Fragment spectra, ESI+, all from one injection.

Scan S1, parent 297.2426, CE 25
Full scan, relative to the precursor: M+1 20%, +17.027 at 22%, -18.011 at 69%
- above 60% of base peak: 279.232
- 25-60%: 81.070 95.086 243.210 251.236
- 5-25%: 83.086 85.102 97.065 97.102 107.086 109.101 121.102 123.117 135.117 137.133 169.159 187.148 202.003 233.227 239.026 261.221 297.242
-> Composition C18H33O3+; not identified further. Retention 1097 s.
Assigned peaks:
- 81.070 C6H9+
- 83.086 C6H11+
- 85.102 C6H13+
- 95.086 C7H11+
- 97.065 C6H9O+
- 97.102 C7H13+
- 107.086 C8H11+
- 109.101 C8H13+
- 121.102 C9H13+
- 123.117 C9H15+
- 135.117 C10H15+
- 137.133 C10H17+
- 169.159 C11H21O+
- 233.227 C17H29+
- 297.242 C18H33O3+ (precursor)

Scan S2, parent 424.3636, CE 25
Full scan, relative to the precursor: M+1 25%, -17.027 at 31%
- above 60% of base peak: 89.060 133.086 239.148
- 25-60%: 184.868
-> Tentatively Laureth-5, CCCCCCCCCCCCOCCOCCOCCOCCOCCO or a related isomer (C22H46O6, [M+NH4]+). Retention 1098 s.
Possible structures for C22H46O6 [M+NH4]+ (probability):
- 67% Laureth-5, CCCCCCCCCCCCOCCOCCOCCOCCOCCO
- 33% other

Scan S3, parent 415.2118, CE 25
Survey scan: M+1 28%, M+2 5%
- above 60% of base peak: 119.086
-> Tentative composition C24H31O6+. Retention 1099 s.
Possible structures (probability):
- 30% Schizandrin, COc1cc2c(c(OC)c1OC)-c1c(cc(OC)c(OC)c1OC)CC(C)(O)C(C)C2 as [M+H-H2O]+
- 8% CCc1ccc(C2OC3COC(c4ccc(CC)cc4)OC3C(C(O)CO)O2)cc1 as [M+H]+
- 7% Dimethyldibenzylidene sorbitol, Cc1ccc(C2OC3COC(c4ccc(C)c(C)c4)OC3C(C(O)CO)O2)cc1C as [M+H]+
- 55% other
Assigned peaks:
- 119.086 C9H11+

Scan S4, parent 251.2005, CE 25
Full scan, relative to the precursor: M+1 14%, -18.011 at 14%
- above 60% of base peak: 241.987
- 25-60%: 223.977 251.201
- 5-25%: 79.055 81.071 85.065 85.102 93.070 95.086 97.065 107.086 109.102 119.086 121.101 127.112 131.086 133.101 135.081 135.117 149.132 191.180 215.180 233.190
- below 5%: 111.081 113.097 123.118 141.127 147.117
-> Composition C16H27O2+; not identified further. Retention 1099 s.

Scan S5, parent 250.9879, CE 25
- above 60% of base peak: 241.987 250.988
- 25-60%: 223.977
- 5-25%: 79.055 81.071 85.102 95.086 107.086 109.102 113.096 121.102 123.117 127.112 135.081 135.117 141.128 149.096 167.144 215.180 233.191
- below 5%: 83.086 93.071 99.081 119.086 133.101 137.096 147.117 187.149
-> Mass differences fit HCN to 223.977. The spectrum may be mixed. Retention 1105 s.

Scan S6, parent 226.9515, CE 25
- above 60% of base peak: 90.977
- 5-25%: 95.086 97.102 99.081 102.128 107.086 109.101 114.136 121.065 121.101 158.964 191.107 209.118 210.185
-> No confident match or formula. The spectrum may be mixed. Retention 1105 s.

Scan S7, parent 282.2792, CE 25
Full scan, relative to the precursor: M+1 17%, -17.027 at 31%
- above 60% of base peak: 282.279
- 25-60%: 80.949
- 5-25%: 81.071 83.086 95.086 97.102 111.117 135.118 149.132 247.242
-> Composition C18H36NO+; not identified further. Retention 1109 s.
Assigned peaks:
- 81.071 C6H9+
- 83.086 C6H11+
- 95.086 C7H11+
- 97.102 C7H13+
- 111.117 C8H15+
- 135.118 C10H15+
- 149.132 C11H17+
- 282.279 C18H36NO+ (precursor)

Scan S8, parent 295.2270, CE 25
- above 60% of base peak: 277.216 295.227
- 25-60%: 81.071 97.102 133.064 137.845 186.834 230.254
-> Composition C18H31O3+; not identified further. The spectrum may be mixed. Retention 1110 s.

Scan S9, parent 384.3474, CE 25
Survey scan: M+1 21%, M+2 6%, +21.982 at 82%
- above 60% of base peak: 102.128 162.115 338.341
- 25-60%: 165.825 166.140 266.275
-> Composition C23H46NO3+; not identified further. A better scan would help confirm this. Retention 1115 s.

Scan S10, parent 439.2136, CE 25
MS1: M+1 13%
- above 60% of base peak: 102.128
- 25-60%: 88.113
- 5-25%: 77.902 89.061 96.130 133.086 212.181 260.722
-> By mass alone: 102.128 C6H16N+, 89.061 C4H9O2+, 88.113 C5H14N+. Retention 1116 s.

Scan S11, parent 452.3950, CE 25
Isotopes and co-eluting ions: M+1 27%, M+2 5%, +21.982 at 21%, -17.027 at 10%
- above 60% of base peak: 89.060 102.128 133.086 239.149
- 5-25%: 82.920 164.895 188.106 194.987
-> Tentative composition C24H54NO6+. Retention 1117 s.
Assigned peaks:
- 239.149 C10H23O6+

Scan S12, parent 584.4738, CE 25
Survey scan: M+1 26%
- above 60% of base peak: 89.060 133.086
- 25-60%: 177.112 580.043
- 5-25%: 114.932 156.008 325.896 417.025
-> Tentative composition C30H66NO9+. The call may need more than this one scan. Retention 1117 s.
Possible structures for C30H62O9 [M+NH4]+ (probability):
- 26% CCCCCCCCCCCCCCOCCOCCOCCOCCOCCOCCOCCOCCO
- 74% other
Assigned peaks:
- 89.060 C4H9O2+
- 133.086 C6H13O3+

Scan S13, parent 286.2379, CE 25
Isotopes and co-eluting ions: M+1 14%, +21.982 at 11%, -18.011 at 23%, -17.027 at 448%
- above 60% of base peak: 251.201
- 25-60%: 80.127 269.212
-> Composition C16H32NO3+; not identified further. Retention 1118 s.
Possible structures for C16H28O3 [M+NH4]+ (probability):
- 7% 3-oxo-2-pentyl-cyclopentanehexanoic acid, CCCCCC1C(=O)CCC1CCCCCC(=O)O
- 4% Pseudopyronine A, CCCCCCC1=C(O)CC(CCCCC)OC1=O
- 89% other
Assigned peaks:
- 251.201 C16H27O2+
- 269.212 C16H29O3+

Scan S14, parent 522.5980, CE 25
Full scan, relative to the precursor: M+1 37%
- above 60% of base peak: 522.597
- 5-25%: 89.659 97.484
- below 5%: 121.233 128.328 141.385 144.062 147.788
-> Tentative composition C36H76N+. A better scan would help confirm this. Retention 1118 s.

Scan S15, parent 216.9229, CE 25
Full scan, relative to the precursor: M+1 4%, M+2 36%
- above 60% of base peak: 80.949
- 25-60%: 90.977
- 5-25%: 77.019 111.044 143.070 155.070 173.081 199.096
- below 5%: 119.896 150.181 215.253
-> Reads as salt cluster ion (C2H2O4ClNa4+). Retention 1120 s.

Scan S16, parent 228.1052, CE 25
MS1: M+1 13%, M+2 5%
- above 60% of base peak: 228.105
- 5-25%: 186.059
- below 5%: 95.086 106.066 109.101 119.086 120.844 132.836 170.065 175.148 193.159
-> Mass differences fit C3H6 to 186.059. By mass alone: 119.086 C9H11+, 109.101 C8H13+, 106.066 C7H8N+, 95.086 C7H11+. Retention 1124 s.

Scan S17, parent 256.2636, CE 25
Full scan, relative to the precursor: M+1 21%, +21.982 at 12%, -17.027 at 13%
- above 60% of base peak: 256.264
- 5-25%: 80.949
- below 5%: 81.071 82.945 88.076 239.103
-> Tentative composition C16H34NO+. Another ion of the same compound would help confirm this. Retention 1126 s.

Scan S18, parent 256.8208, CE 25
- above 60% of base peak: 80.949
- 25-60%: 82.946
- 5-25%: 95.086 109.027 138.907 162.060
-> Likely inorganic or metal-containing ion. The spectrum may be mixed. Retention 1127 s.

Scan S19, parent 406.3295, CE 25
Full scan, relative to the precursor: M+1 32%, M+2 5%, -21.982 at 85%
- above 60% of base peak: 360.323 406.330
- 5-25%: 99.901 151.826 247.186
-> Tentative composition C23H45NNaO3+. A better scan would help confirm this. Retention 1128 s.

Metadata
Instrument: Thermo Q Exactive Orbitrap
Run type: pooled QC
Method: positive ion mode
Sample: chromatography: Reversed phase; ACQUITY UPLC CSH C18 (150 x 2.1mm,1.7um); material: Renal cancer cells (RCC4)
Dataset: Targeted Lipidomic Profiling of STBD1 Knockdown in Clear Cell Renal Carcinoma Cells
